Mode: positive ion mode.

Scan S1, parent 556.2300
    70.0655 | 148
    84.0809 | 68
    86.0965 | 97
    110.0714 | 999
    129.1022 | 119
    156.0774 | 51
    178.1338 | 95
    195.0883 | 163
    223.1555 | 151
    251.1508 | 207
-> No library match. Formula: undetermined. Small ions: 110.0714 C5H8N3+, 86.0965 C5H12N+, 84.0809 C5H10N+, 70.0655 C4H8N+. Commonly read as 110.0714 (histidine immonium), though other structures fit. Retention 31 s.

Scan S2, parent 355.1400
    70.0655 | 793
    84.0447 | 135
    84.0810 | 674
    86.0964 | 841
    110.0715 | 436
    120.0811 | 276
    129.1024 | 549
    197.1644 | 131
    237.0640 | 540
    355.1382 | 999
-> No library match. Candidate ion formulas, none certain: C18H19N4O4+ 0.21. Small ions: 120.0811 C8H10N+, 110.0715 C5H8N3+, 86.0964 C5H12N+, 84.0810 C5H10N+, 84.0447 C4H6NO+, 70.0655 C4H8N+. Commonly read as 120.0811 (phenylalanine immonium), 110.0715 (histidine immonium), 86.0964 (leucine or isoleucine immonium), though other structures fit. Retention 64 s.

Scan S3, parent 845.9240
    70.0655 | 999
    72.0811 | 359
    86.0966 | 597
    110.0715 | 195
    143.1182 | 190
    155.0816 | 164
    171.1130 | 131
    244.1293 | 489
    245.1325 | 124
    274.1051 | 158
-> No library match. Formula: undetermined. Small ions: 171.1130 C8H15N2O2+, 155.0816 C7H11N2O2+, 143.1182 C7H15N2O+, 110.0715 C5H8N3+, 86.0966 C5H12N+, 72.0811 C4H10N+, 70.0655 C4H8N+. Commonly read as 110.0715 (histidine immonium), 86.0966 (leucine or isoleucine immonium), 70.0655 (proline immonium), though other structures fit. Retention 199 s.

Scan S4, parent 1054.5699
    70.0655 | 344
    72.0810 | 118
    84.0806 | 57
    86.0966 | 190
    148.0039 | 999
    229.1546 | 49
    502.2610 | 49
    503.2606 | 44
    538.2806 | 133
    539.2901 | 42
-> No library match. Formula: undetermined. Small ions: 86.0966 C5H12N+, 84.0806 C5H10N+, 72.0810 C4H10N+, 70.0655 C4H8N+. Commonly read as 86.0966 (leucine or isoleucine immonium), 70.0655 (proline immonium), though other structures fit. Retention 220 s.

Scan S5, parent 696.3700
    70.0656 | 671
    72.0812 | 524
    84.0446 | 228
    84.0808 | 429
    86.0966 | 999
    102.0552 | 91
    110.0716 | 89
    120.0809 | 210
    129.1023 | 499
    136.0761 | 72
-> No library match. Formula: undetermined. Small ions: 136.0761 C8H10NO+, 120.0809 C8H10N+, 110.0716 C5H8N3+, 102.0552 C4H8NO2+, 86.0966 C5H12N+, 84.0808 C5H10N+, 84.0446 C4H6NO+, 72.0812 C4H10N+, 70.0656 C4H8N+. Commonly read as 120.0809 (phenylalanine immonium), 86.0966 (leucine or isoleucine immonium), 84.0808 (lysine or pipecolate immonium), though other structures fit. Retention 224 s.

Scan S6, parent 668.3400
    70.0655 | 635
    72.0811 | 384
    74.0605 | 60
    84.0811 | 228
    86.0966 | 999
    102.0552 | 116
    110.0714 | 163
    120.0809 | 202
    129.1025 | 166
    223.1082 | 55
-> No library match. Formula: undetermined. Small ions: 120.0809 C8H10N+, 110.0714 C5H8N3+, 102.0552 C4H8NO2+, 86.0966 C5H12N+, 84.0811 C5H10N+, 74.0605 C3H8NO+, 72.0811 C4H10N+, 70.0655 C4H8N+. Commonly read as 120.0809 (phenylalanine immonium), 110.0714 (histidine immonium), 86.0966 (leucine or isoleucine immonium), though other structures fit. Retention 226 s.

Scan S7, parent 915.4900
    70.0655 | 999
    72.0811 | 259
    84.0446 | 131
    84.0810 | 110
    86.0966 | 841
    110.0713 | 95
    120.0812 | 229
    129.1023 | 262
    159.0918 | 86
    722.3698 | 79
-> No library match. Formula: undetermined. Small ions: 159.0918 C10H11N2+, 120.0812 C8H10N+, 110.0713 C5H8N3+, 86.0966 C5H12N+, 84.0810 C5H10N+, 84.0446 C4H6NO+, 72.0811 C4H10N+, 70.0655 C4H8N+. Commonly read as 120.0812 (phenylalanine immonium), 86.0966 (leucine or isoleucine immonium), 70.0655 (proline immonium), though other structures fit. Retention 232 s.

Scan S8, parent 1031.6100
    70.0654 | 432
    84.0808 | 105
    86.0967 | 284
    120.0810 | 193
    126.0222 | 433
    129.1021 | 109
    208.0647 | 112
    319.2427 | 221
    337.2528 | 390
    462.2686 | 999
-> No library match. Formula: undetermined. Small ions: 120.0810 C8H10N+, 86.0967 C5H12N+, 84.0808 C5H10N+, 70.0654 C4H8N+. Commonly read as 120.0810 (phenylalanine immonium), 86.0967 (leucine or isoleucine immonium), 70.0654 (proline immonium), though other structures fit. Retention 259 s.

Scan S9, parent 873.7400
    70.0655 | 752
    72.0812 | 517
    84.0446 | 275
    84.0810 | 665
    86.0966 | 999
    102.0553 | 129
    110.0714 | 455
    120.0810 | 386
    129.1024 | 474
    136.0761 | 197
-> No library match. Formula: undetermined. Small ions: 136.0761 C8H10NO+, 120.0810 C8H10N+, 110.0714 C5H8N3+, 102.0553 C4H8NO2+, 86.0966 C5H12N+, 84.0810 C5H10N+, 84.0446 C4H6NO+, 72.0812 C4H10N+, 70.0655 C4H8N+. Commonly read as 136.0761 (tyrosine immonium), 120.0810 (phenylalanine immonium), 110.0714 (histidine immonium), though other structures fit. Retention 289 s.

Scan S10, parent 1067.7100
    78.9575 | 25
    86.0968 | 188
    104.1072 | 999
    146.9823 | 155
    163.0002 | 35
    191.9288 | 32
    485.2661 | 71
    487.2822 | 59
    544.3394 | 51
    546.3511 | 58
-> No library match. Formula: undetermined. Small ions: 104.1072 C5H14NO+, 86.0968 C5H12N+. Commonly read as 104.1072 (choline), 86.0968 (leucine or isoleucine immonium), though other structures fit. Retention 413 s.

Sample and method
Organism: Mus musculus
Instrument: Q Exactive
Preparation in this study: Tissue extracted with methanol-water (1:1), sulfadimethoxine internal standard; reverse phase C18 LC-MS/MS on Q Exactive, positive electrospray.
Sample metadata: material: duodenum; method: reverse phase C18, positive ESI, Q Exactive; extract: methanol-water (1:1)
Study: ABX 3D Mouse Plates 1-16
MassIVE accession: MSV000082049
